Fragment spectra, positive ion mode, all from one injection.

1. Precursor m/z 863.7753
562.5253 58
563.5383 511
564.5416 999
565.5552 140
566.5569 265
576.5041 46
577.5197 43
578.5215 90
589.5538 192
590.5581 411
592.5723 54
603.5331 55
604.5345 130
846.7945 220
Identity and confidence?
Best ion formula, uncertain: C53H103N2O6+. This ion alone may not settle the call. Retention 11.0 min.

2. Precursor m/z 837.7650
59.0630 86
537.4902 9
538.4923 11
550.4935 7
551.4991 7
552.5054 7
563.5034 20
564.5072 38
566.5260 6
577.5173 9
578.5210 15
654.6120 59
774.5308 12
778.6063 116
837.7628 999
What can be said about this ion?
Ion formula C51H101N2O6+; adduct and structure open. This ion alone may not settle the call. Retention 12.2 min.

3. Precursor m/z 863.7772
59.0627 26
563.5104 21
564.5089 40
565.5200 47 C36H69O4+
566.5214 106
575.5053 66 C37H67O4+
576.5031 141 C36H66NO4+
577.5223 12 C37H69O4+
578.5171 26 C36H68NO4+
589.5182 72
590.5217 165
592.5279 9
603.5355 7
604.5361 18
678.6417 7 C43H84NO4+
690.6389 8 C44H84NO4+
776.5269 6
846.7469 7
846.7822 5
863.7846 999 C53H103N2O6+ precursor
Which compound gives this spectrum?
Best ion formula, uncertain: C53H103N2O6+. Retention 12.3 min.
Possible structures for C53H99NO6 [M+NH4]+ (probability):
CN(C)CCCC(=O)OC(CCCCCCCCC=CCCCCCCCC(=O)OCC(C)(C)C)CCCCCCCCC=CCCCCCCCC(=O)OCC(C)(C)C (13%)
CCCCCCCCCCCC=CCCOC(=O)CCCCCCCC(CCCCCCCC(=O)OCCC=CCCCCCCCCCCC)OC(=O)CCCN(C)C (5%)
other (82%)

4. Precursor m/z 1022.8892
116.9691 56
195.0366 999
196.0403 117
264.2695 31
604.6024 61 C40H78NO2+
1004.8826 415 C62H118NO8+ (loss of H2O)
1022.8886 96 C62H120NO9+ precursor
Best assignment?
C62H120NO9+; most likely C62H119NO9 as [M+H]+. No structure assigned. Class: Sphingolipids. This scan alone may not settle the call. Retention 10.0 min.
Possible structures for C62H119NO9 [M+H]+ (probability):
CCCCCCCCCCCCCC=CC(O)C(COC1OC(CO)C(O)C(O)C1OC(=O)CCCCCCCCCCCCCCC)NC(=O)CCCCCCCCCCCCCCCCCCCCC (in silico) (16%)
CCCCCCCCCCCCCC=CC(O)C(COC1OC(COC(=O)CCCCCCCCCCCCCCC)C(O)C(O)C1O)NC(=O)CCCCCCCCCCCCCCCCCCCCC (in silico) (3%)
other (81%)

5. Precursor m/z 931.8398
59.0630 33
602.5220 19
603.5328 137
604.5369 222
605.5436 14
606.5489 16 C38H72NO4+
629.5415 12
630.5518 32
631.5640 213
632.5681 387
633.5746 26
634.5766 24 C40H76NO4+
873.7109 16
914.8156 51 C58H108NO6+ (loss of NH3)
931.8450 999 C58H111N2O6+ precursor
What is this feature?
Best ion formula, uncertain: C58H111N2O6+. This ion alone may not settle the call. Retention 10.8 min.

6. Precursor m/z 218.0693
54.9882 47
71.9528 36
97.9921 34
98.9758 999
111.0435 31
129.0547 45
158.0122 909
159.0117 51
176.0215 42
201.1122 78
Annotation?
Likely calcium adduct ion: CaC7H16NO4+. Retention 12.4 min.

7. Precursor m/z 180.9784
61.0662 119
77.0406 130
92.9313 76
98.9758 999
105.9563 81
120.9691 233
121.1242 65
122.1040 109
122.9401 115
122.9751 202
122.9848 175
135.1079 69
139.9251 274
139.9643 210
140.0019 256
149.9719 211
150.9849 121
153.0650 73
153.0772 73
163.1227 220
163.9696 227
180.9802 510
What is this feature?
Reads as inorganic or metal-containing ion. This scan alone may not settle the call. Retention 11.8 min.

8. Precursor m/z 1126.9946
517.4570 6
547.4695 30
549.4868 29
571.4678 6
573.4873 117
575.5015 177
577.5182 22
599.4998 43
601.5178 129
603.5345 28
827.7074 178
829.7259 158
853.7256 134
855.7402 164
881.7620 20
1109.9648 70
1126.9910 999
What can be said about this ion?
Best ion formula, uncertain: C71H132NO8+. Retention 11.0 min.

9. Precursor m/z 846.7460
184.0729 37
547.4719 143 C35H63O4+
549.4860 222 C35H65O4+
551.5056 16 C35H67O4+
573.4871 217 C37H65O4+
575.5005 379
601.5175 67 C39H69O4+
661.6101 370 C43H81O4+
788.6143 42
811.6953 19
829.7214 50
846.7499 999 C53H100NO6+ precursor
Which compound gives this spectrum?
Ion formula C53H100NO6+; adduct and structure open. Class: Glycerolipids. Retention 11.5 min.

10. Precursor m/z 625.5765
195.0359 83
237.0835 179
341.3051 149 C21H41O3+
371.0508 43
431.1016 43
431.1151 34
607.5641 999 C39H75O4+ (loss of H2O)
Annotation?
Best ion formula, uncertain: C39H77O5+. Retention 11.5 min.

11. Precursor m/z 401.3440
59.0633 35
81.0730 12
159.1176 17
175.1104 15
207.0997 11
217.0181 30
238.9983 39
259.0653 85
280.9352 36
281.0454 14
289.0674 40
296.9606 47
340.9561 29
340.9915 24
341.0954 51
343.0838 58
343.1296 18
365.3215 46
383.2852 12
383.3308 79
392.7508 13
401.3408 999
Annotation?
Best ion formula, uncertain: C27H45O2+. Retention 13.7 min.

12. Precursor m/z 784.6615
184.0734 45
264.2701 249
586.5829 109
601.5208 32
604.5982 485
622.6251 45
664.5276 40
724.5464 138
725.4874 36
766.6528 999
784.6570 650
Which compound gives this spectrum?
Mass differences fit H2O to 766.6528, C6H12O6 to 604.5982. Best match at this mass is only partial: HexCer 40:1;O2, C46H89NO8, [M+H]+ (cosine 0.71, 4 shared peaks). Retention 11.7 min.

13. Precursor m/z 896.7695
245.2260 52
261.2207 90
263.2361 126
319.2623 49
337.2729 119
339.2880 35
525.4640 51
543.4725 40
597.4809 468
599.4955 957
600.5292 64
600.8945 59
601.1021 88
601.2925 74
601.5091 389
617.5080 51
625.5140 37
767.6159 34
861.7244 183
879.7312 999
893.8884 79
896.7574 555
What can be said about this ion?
Ion formula C57H102NO6+; adduct and structure open. Retention 10.1 min.

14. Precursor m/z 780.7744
229.2227 33
257.2457 36
389.3041 211
392.2957 86
479.4852 52 C32H63O2+
507.4482 37
507.5164 999 C34H67O2+
535.5432 684 C36H71O2+
563.5607 42
605.5515 41
662.5852 32
745.6199 112
763.7576 46 C50H99O4+ (loss of NH3)
780.7776 939 C50H102NO4+ precursor
Which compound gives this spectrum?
Best ion formula, uncertain: C50H102NO4+. Retention 11.2 min.

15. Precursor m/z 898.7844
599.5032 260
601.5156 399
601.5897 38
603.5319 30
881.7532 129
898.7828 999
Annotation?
Ion formula C57H104NO6+; adduct and structure open. Retention 11.3 min.

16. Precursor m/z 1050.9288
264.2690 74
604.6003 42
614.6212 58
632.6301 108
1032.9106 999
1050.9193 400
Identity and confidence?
Ion formula C64H124NO9+; adduct and structure open. This scan alone may not settle the call. Retention 10.1 min.

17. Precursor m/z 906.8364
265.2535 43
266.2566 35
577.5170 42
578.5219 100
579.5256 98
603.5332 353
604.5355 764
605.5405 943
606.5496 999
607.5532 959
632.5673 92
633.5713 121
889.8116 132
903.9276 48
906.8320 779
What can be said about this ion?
Best ion formula, uncertain: C57H110NO6+. Class: Glycerolipids. What was isolated is the M+2 isotope of that ion. Retention 10.8 min.

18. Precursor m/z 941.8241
59.0634 34
599.5008 27
600.5054 39
641.5797 12
642.5868 36 C42H76NO3+
643.5981 173 C38H79N2O5+
644.6058 320
645.6184 11
646.6270 16
659.5897 12
924.8415 125
939.8365 29
941.8378 999 C59H109N2O6+ precursor
Identity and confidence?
Best ion formula, uncertain: C59H109N2O6+. This ion alone may not settle the call. Retention 11.1 min.

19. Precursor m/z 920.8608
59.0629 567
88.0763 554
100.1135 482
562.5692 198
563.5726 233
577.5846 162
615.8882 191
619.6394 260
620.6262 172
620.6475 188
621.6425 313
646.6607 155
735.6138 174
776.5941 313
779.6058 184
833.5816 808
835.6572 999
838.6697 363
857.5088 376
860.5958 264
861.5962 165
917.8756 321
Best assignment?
Best ion formula, uncertain: C58H114NO6+. Retention 12.4 min.

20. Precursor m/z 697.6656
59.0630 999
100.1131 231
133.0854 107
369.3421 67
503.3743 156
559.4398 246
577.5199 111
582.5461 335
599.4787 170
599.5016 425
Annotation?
Reads as inorganic or metal-containing ion. Retention 11.2 min.

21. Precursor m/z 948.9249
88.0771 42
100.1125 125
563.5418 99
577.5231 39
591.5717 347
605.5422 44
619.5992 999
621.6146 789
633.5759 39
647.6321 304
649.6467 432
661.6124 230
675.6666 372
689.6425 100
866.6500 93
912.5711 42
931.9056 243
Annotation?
Mass differences fit NH3 to 931.9056. By mass alone: 100.1125 C6H14N+. Retention 12.1 min.

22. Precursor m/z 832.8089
533.5270 263 C36H69O2+
535.5446 722 C36H71O2+
559.5447 501 C38H71O2+
561.5608 171 C38H73O2+
815.7828 32 C54H103O4+ (loss of NH3)
832.8104 999 C54H106NO4+ precursor
What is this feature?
Best ion formula, uncertain: C54H106NO4+. This ion alone may not settle the call. Retention 11.3 min.

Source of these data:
Species: Mus musculus
Study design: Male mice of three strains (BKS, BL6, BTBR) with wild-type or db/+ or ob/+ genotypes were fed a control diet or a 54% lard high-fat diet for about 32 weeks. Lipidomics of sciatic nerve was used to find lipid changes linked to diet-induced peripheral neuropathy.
Time: 36 weeks of age
Method: QTOF positive mode
Genotype: ob/+ heterozygote
Strain: BTBR
Treatment: high-fat diet (54% kcal lard)
Material: sciatic nerve
Dataset: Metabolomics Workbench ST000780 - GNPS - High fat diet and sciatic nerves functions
